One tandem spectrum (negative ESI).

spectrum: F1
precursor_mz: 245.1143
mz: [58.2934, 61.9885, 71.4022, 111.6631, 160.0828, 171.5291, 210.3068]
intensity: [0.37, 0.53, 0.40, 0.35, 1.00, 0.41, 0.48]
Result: The ion is C10H17N2O5-. A better scan would help confirm this. Much of the strong signal is not assigned to this ion. Observed at 682 s. Energy setting: 77.

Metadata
Source: Escherichia coli
Mass spectrometer: Thermo Orbitrap Exploris 240
Preparation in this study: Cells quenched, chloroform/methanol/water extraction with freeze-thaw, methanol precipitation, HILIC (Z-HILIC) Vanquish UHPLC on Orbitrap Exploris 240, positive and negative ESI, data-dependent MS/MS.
This injection: material: bacterial cell pellet; strain: clinical isolate; time: 2 h; dose: 4x MIC
Dataset: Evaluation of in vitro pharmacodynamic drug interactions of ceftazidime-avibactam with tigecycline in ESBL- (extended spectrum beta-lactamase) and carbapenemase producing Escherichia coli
